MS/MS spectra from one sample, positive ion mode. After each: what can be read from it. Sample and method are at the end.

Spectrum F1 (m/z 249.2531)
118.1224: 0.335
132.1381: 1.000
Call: Low-mass fragments fit 132.1381 C7H18NO+, 118.1224 C6H16NO+. Elutes at 28.3 min.

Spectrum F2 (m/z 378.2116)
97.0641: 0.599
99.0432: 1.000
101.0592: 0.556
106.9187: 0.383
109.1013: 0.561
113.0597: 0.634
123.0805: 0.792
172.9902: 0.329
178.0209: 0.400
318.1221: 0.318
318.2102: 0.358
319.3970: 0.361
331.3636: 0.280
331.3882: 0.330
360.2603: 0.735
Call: Best ion formula, uncertain: C17H32NO8+. The call may need more than this one scan. Elutes at 26.4 min.
Assigned peaks: 97.0641: C6H9O+; 99.0432: C5H7O2+; 101.0592: C5H9O2+; 109.1013: C8H13+; 113.0597: C6H9O2+; 123.0805: C8H11O+
Ranked candidates for C17H28O8 [M+NH4]+: C(OCC(COCC1CO1)(COCC1CO1)COCC1CO1)C1CO1: 0.13; something else: 0.87

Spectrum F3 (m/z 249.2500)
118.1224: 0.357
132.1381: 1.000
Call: No confident match or formula. Elutes at 27.5 min.

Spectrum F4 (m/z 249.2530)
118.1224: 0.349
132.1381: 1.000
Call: Low-mass fragments fit 132.1381 C7H18NO+, 118.1224 C6H16NO+. Elutes at 27.8 min.

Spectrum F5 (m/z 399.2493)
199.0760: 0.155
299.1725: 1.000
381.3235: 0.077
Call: Composition C18H40O7P+; not identified further. This scan alone may not settle the call. Some main peaks are unassigned, so the spectrum may be mixed. Elutes at 26.8 min.

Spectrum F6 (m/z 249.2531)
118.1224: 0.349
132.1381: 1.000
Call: Low-mass fragments fit 132.1381 C7H18NO+, 118.1224 C6H16NO+. Elutes at 27.7 min.

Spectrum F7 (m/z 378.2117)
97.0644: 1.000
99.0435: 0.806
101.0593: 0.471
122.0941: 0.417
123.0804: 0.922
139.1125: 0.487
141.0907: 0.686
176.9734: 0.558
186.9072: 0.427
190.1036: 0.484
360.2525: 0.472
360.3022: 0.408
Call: Best ion formula, uncertain: C17H32NO8+. The call may need more than this one scan. Elutes at 26.0 min.
Assigned peaks: 97.0644: C6H9O+; 99.0435: C5H7O2+; 101.0593: C5H9O2+; 123.0804: C8H11O+; 139.1125: C9H15O+; 141.0907: C8H13O2+

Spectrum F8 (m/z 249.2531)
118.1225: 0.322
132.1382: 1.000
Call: Low-mass fragments fit 132.1382 C7H18NO+, 118.1225 C6H16NO+. Elutes at 26.8 min.

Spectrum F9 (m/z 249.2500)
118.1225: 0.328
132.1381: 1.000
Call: Unassigned. Elutes at 27.0 min.

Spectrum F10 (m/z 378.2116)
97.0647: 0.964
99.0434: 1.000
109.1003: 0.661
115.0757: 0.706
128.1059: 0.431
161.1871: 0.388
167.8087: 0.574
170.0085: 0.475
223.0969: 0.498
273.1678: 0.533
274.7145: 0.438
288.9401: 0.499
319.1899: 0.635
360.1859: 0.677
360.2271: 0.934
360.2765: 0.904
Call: Best ion formula, uncertain: C17H32NO8+. The call may need more than this one scan. Elutes at 26.6 min.

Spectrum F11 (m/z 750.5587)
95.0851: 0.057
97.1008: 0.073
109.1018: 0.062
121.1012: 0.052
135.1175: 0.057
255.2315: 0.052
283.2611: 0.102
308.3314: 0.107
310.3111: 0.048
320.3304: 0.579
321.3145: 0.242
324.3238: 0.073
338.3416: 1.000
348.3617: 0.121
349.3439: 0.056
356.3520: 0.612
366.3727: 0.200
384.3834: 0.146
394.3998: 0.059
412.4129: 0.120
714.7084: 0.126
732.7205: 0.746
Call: Low-mass fragments fit 121.1012 C9H13+, 97.1008 C7H13+, 95.0851 C7H11+. Elutes at 26.6 min.

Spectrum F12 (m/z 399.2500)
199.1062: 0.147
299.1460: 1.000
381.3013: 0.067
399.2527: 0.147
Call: Composition C18H40O7P+; not identified further. This scan alone may not settle the call. Some main peaks are unassigned, so the spectrum may be mixed. Elutes at 26.4 min.

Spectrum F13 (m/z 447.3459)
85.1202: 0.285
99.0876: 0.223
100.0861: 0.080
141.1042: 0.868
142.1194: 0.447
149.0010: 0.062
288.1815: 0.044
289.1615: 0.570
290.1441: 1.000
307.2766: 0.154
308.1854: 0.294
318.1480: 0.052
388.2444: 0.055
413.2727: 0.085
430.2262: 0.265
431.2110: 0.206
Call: Best ion formula, uncertain: C28H47O4+. This scan alone may not settle the call. Some main peaks are unassigned, so the spectrum may be mixed. Elutes at 26.6 min.

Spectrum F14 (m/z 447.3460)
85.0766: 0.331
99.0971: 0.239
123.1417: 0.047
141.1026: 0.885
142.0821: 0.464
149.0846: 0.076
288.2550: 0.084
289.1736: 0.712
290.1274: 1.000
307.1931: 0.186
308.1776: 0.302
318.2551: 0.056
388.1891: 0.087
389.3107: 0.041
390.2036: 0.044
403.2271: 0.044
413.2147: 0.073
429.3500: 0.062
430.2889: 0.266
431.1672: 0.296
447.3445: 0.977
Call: Best ion formula, uncertain: C28H47O4+. This scan alone may not settle the call. Some main peaks are unassigned, so the spectrum may be mixed. Elutes at 26.1 min.

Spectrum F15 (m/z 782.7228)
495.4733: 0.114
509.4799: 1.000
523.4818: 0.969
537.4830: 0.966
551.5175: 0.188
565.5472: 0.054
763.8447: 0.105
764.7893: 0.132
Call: Composition C48H96NO6+; not identified further. This scan alone may not settle the call. Elutes at 27.6 min.

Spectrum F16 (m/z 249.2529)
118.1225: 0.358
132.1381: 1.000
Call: Low-mass fragments fit 132.1381 C7H18NO+, 118.1225 C6H16NO+. Elutes at 28.0 min.

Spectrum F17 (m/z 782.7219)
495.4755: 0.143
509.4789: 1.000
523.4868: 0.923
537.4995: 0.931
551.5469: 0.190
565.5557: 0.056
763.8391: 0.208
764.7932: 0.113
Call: Composition C48H96NO6+; not identified further. Elutes at 27.4 min.

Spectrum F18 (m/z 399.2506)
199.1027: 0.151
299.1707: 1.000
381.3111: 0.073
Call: Composition C18H40O7P+; not identified further. This scan alone may not settle the call. Some main peaks are unassigned, so the spectrum may be mixed. Elutes at 27.1 min.

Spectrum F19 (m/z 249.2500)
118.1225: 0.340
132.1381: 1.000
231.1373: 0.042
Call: No annotation. Elutes at 26.3 min.

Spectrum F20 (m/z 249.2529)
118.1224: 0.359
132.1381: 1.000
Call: Low-mass fragments fit 132.1381 C7H18NO+, 118.1224 C6H16NO+. Elutes at 27.2 min.

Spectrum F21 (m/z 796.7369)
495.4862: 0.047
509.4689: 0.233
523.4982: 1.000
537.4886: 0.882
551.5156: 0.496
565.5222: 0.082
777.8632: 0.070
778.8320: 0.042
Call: Best ion formula, uncertain: C49H98NO6+. This scan alone may not settle the call. Elutes at 27.7 min.

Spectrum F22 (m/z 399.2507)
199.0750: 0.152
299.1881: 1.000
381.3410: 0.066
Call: Composition C18H40O7P+; not identified further. This scan alone may not settle the call. Elutes at 28.2 min.

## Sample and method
MS platform: LTQ Velos ETD
Sample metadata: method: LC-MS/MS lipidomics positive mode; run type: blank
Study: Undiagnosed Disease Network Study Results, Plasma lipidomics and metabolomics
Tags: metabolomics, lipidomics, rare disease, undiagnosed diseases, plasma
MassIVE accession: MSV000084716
